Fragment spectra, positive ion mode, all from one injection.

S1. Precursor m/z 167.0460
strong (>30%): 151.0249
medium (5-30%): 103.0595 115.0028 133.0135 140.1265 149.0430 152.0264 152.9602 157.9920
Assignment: Tentative formulas, best first: C7H7N2O3+ 0.18. Observed at 8.7 min.

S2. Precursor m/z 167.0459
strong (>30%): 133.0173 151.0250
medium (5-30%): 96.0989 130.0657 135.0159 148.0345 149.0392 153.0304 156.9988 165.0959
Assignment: Tentative formulas, best first: C7H7N2O3+ 0.76. If right, neutral C7H6N2O3, [M+H]+. Observed at 8.7 min.

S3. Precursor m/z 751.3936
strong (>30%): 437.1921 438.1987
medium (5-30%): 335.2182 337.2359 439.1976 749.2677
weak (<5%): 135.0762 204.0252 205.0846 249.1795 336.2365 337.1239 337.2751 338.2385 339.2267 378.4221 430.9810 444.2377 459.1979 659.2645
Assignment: Unknown. Observed at 10.7 min.

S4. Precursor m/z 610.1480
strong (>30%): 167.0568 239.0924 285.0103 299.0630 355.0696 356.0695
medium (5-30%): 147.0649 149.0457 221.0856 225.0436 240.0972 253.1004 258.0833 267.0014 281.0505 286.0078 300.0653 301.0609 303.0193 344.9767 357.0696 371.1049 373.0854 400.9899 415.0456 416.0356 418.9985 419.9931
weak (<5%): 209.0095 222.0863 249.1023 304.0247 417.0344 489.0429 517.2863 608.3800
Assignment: Reads as siloxane background ion. Confidence 0.95. Observed at 12.2 min.

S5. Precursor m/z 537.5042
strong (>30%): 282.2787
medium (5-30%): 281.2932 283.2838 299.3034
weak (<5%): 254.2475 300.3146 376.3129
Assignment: Tentative formulas, best first: C33H65N2O3+ 0.14. Observed at 12.3 min.

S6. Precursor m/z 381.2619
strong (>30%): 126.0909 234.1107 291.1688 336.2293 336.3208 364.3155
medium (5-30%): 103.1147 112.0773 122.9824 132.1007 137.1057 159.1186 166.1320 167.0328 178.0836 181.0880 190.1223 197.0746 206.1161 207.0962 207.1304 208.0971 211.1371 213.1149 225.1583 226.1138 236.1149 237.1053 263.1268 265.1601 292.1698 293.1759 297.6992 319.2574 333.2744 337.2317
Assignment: Fragments with one fitting formula: 112.0773 C6H10NO+. Observed at 12.4 min.

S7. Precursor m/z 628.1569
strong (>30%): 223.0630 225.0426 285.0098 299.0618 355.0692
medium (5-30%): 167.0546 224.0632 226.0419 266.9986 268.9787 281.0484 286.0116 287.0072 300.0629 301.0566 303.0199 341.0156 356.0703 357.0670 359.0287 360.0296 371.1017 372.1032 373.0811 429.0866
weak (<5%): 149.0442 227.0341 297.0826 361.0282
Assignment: Reads as siloxane background ion. Confidence 0.95. Observed at 12.4 min.

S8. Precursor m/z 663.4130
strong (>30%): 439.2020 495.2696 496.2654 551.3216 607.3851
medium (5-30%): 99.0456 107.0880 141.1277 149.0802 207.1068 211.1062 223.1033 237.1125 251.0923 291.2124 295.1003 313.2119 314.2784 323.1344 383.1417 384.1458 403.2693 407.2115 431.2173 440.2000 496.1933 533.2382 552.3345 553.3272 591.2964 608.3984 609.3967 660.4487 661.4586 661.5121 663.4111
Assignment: Fragments with one fitting formula: 99.0456 C5H7O2+. Observed at 12.7 min.

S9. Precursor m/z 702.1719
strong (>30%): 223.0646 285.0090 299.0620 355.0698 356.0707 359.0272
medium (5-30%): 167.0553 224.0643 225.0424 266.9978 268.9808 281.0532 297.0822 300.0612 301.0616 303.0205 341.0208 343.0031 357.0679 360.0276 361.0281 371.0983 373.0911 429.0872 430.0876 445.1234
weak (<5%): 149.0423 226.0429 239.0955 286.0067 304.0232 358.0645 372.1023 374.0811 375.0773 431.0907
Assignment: Reads as siloxane background ion. Confidence 0.95. Observed at 12.9 min.

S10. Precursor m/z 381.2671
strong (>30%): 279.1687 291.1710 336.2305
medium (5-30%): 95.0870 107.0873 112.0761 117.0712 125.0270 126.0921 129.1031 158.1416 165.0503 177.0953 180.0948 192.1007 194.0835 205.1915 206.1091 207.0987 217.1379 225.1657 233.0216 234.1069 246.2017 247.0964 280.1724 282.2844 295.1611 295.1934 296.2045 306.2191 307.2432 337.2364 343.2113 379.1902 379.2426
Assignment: Fragments with one fitting formula: 107.0873 C8H11+, 95.0870 C7H11+. Observed at 13.0 min.

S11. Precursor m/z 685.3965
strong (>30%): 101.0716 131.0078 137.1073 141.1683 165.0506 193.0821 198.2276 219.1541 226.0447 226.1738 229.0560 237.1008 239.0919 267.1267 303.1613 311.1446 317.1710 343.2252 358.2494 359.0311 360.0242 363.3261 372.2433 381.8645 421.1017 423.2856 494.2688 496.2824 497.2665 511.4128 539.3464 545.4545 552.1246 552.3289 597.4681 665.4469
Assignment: Reads as siloxane background ion. A better scan would help confirm this. Confidence 0.83. Observed at 13.2 min.

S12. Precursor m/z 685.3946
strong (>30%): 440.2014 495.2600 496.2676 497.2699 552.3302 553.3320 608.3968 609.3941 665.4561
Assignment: Reads as siloxane background ion. A better scan would help confirm this. Confidence 0.93. Observed at 13.4 min.

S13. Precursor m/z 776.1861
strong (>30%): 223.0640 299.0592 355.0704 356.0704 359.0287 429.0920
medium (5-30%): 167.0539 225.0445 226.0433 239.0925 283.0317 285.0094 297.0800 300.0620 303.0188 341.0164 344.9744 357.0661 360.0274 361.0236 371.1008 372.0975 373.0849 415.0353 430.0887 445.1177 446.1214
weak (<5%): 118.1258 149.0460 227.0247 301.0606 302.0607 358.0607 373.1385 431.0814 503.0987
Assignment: Reads as siloxane background ion. Confidence 0.95. Observed at 13.4 min.

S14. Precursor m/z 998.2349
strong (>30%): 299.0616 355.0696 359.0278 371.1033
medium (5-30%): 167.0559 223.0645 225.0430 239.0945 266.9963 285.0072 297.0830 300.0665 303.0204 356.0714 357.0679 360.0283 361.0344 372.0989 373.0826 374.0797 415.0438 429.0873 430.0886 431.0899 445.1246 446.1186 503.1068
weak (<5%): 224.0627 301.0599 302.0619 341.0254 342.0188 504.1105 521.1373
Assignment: Reads as siloxane background ion. Confidence 0.95. Observed at 13.4 min.

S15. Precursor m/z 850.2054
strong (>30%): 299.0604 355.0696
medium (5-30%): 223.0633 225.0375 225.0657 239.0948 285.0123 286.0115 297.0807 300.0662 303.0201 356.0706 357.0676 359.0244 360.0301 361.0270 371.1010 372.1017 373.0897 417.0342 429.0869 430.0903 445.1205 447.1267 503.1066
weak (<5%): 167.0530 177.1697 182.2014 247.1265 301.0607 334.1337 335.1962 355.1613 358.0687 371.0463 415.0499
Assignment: Reads as siloxane background ion. Confidence 0.95. Observed at 13.5 min.

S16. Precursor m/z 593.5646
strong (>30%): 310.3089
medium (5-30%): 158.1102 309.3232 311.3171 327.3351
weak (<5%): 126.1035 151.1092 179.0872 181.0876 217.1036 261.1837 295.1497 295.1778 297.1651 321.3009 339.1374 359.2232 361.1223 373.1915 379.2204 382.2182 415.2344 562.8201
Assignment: Tentative formulas, best first: C37H73N2O3+ 0.13. Observed at 13.5 min.

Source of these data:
Organism listed for the study: Colostethus panamansis
Acquired on: maXis
Extract: ethyl acetate
Setting: ventral skin
Medium: R2A broth
Project: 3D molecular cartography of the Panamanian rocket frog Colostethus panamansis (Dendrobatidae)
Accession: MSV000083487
